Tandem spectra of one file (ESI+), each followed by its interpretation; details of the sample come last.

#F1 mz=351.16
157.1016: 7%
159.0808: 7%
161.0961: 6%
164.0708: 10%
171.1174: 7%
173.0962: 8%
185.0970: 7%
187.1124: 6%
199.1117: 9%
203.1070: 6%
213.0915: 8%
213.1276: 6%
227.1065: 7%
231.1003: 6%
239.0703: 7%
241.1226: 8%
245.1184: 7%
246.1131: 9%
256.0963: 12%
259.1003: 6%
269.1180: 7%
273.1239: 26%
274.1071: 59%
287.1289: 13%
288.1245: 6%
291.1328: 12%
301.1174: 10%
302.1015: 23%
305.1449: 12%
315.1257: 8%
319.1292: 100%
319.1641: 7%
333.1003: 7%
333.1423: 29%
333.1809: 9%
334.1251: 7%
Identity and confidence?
Fragments with one fitting formula: 171.1174 C13H15+, 157.1016 C12H13+. Retention time: 3.9 min.

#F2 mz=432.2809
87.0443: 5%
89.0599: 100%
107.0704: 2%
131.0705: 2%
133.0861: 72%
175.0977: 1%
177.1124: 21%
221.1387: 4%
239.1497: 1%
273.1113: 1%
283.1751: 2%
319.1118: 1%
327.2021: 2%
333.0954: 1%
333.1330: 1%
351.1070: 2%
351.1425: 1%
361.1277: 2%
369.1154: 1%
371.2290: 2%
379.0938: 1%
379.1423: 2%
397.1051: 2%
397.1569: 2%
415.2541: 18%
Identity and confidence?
Fragments with one fitting formula: 133.0861 C6H13O3+, 89.0599 C4H9O2+, 87.0443 C4H7O2+. Often a marker: 133.0861 (polyethylene glycol unit), 89.0599 (polyethylene glycol unit); isomers are possible. Retention time: 3.8 min.

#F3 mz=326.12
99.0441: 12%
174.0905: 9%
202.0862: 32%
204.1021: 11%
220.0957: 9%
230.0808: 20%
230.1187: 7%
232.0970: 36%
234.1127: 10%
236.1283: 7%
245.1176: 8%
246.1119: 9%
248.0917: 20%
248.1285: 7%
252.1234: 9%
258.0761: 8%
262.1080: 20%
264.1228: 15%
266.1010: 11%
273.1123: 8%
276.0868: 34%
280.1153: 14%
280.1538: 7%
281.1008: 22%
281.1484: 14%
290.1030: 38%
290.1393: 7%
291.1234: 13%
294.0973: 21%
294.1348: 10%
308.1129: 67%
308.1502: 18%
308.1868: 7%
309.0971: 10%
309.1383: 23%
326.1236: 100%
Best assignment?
Fragments with one fitting formula: 99.0441 C5H7O2+. Retention time: 3.8 min.

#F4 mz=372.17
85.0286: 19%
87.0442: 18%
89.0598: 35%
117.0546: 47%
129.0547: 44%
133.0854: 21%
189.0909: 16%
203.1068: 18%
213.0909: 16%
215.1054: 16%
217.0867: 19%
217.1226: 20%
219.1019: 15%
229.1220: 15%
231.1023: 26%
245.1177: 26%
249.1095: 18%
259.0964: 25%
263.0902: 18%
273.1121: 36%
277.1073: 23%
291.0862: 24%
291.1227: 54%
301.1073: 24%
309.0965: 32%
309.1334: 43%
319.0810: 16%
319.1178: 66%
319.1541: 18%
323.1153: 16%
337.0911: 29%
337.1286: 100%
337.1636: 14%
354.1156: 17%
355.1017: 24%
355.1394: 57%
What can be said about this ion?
Likely metal adduct ion. (p = 0.80). Retention time: 3.8 min.

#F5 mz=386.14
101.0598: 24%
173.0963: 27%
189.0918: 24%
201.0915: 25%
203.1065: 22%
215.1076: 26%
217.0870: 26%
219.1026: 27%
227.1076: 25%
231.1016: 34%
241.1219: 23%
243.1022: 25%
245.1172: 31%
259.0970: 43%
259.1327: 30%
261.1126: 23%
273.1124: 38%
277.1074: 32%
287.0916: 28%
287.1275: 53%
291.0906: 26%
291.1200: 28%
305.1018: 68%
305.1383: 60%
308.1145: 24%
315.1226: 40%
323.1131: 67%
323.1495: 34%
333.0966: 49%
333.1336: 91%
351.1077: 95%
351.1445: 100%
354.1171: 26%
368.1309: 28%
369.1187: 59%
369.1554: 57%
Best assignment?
Fragments with one fitting formula: 101.0598 C5H9O2+. Retention time: 3.9 min.

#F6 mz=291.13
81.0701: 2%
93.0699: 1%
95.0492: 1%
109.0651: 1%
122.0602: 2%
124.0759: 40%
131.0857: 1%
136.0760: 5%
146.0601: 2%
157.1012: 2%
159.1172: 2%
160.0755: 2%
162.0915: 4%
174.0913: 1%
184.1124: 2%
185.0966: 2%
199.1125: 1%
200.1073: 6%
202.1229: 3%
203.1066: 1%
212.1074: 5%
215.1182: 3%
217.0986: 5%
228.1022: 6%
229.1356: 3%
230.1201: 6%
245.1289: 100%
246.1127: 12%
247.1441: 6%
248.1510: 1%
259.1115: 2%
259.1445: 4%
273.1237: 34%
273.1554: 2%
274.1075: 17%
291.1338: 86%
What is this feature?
Fragments with one fitting formula: 136.0760 C8H10NO+, 124.0759 C7H10NO+. Retention time: 3.9 min.

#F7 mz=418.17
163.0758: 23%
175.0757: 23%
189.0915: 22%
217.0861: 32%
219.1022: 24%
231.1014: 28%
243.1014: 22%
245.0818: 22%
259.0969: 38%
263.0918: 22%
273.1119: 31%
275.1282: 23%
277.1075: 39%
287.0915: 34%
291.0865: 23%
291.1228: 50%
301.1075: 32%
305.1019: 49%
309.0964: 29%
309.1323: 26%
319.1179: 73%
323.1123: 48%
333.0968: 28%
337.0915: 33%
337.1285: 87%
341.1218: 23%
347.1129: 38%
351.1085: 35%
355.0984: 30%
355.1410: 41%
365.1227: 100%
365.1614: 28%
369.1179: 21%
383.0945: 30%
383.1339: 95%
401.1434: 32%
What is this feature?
No annotation. Retention time: 3.9 min.

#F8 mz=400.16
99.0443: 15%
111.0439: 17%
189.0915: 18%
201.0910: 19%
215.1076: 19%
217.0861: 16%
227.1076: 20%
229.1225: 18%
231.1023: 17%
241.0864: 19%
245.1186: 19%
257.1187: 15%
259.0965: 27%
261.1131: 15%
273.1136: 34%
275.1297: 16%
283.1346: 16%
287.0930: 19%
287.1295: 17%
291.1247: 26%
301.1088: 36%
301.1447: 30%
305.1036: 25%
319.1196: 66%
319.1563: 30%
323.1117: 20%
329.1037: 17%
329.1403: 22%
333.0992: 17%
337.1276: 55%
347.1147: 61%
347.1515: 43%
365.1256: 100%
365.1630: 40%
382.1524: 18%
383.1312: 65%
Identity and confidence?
Fragments with one fitting formula: 111.0439 C6H7O2+, 99.0443 C5H7O2+. Retention time: 3.9 min.

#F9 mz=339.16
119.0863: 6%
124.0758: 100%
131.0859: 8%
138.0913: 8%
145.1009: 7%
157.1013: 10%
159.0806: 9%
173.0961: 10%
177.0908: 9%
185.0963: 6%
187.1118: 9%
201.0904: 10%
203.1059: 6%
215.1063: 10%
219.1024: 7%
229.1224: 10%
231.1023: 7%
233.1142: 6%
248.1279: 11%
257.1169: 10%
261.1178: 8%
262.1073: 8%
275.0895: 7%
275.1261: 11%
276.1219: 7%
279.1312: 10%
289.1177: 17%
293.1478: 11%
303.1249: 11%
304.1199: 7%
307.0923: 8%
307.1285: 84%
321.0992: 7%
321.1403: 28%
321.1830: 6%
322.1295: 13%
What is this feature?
Reads as calcium adduct ion (CaC15H27N2O4+). (p = 0.55). Retention time: 4.0 min.

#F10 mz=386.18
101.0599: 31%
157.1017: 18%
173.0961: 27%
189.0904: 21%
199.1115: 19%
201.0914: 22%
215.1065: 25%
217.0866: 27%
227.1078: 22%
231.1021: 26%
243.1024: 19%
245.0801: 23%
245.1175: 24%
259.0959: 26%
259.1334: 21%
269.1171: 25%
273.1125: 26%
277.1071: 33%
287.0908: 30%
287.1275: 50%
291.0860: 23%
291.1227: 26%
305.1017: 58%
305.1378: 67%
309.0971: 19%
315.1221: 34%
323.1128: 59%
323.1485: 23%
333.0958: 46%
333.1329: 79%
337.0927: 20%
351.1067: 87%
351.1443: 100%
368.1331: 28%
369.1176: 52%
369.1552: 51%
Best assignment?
Fragments with one fitting formula: 157.1017 C12H13+, 101.0599 C5H9O2+. Retention time: 3.9 min.

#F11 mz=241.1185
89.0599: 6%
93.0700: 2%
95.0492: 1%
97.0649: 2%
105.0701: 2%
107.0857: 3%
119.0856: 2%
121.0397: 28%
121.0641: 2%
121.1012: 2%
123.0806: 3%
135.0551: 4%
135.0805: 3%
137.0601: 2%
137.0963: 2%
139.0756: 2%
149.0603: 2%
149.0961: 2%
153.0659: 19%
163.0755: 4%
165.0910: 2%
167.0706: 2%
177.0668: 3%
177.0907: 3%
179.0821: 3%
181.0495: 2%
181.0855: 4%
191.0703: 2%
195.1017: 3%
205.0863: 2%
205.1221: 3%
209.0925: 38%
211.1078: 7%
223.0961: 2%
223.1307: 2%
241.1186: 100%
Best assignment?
Fragments with one fitting formula: 167.0706 C9H11O3+, 153.0659 C7H9N2O2+, 149.0961 C10H13O+, 139.0756 C8H11O2+, 135.0805 C9H11O+, 135.0551 C7H7N2O+, 123.0806 C8H11O+, 121.1012 C9H13+, 107.0857 C8H11+, 93.0700 C7H9+, 89.0599 C4H9O2+. Often a marker: 89.0599 (polyethylene glycol unit); isomers are possible. Retention time: 3.8 min.

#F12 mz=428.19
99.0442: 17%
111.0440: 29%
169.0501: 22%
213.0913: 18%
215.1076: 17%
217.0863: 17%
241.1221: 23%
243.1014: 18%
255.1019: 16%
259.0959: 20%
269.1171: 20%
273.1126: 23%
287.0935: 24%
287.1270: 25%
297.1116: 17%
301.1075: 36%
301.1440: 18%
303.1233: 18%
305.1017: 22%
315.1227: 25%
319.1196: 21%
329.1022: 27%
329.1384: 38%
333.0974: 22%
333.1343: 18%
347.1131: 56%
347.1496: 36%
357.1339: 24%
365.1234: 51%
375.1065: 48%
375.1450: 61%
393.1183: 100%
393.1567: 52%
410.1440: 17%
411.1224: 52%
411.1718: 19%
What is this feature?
Fragments with one fitting formula: 169.0501 C8H9O4+, 111.0440 C6H7O2+, 99.0442 C5H7O2+. Retention time: 3.9 min.

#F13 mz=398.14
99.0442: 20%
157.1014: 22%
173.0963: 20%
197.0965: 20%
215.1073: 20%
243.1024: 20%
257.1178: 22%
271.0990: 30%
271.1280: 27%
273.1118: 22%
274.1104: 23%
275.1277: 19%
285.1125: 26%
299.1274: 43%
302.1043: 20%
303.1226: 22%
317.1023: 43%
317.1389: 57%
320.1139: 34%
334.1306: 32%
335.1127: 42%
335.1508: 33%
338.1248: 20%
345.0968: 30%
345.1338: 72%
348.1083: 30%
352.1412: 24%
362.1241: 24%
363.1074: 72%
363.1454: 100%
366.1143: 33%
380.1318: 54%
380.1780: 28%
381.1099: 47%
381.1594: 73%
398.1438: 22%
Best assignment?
Fragments with one fitting formula: 157.1014 C12H13+, 99.0442 C5H7O2+. Retention time: 4.0 min.

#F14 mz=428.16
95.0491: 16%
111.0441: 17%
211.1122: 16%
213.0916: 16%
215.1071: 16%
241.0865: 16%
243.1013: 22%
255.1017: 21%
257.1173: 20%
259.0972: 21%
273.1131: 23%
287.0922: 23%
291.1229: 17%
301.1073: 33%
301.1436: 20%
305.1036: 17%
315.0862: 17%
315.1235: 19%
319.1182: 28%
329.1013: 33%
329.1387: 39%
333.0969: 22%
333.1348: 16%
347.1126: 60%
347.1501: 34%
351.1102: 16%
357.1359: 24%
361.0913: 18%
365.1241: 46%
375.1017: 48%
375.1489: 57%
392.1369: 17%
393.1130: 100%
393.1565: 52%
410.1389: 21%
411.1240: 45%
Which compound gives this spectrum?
Likely metal adduct ion. This scan alone may not settle the call. (p = 0.73). Retention time: 3.8 min.

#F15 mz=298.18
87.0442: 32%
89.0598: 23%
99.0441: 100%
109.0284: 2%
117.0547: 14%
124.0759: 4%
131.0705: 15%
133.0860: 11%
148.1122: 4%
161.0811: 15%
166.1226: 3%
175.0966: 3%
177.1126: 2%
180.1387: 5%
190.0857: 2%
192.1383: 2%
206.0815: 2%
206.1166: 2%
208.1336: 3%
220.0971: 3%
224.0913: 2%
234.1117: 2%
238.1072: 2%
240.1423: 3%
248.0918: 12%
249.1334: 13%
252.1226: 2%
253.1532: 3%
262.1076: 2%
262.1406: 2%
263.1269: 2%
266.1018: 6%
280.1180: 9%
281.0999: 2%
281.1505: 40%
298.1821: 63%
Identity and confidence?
Fragments with one fitting formula: 133.0860 C6H13O3+, 99.0441 C5H7O2+, 89.0598 C4H9O2+, 87.0442 C4H7O2+. Often a marker: 89.0598 (polyethylene glycol unit); isomers are possible. Retention time: 3.8 min.

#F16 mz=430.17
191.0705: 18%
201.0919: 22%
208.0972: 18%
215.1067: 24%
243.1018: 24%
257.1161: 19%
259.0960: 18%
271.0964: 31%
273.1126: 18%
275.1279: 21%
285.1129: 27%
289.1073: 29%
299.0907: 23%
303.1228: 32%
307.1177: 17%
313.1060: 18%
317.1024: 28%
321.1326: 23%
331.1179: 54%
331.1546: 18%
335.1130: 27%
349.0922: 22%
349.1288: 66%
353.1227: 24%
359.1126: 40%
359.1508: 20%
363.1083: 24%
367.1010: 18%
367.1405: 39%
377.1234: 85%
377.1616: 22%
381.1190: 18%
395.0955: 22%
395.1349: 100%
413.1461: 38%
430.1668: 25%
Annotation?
Not annotated. Retention time: 3.8 min.

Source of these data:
Source given for the study: environmental samples
MS platform: Q Exactive
Study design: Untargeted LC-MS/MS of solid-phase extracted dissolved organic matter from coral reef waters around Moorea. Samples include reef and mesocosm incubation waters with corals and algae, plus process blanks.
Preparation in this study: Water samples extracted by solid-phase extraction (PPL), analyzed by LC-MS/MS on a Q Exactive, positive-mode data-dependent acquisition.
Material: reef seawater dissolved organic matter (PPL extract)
Setting: coral reef, Moorea
Extract: solid-phase extraction (PPL)
Study: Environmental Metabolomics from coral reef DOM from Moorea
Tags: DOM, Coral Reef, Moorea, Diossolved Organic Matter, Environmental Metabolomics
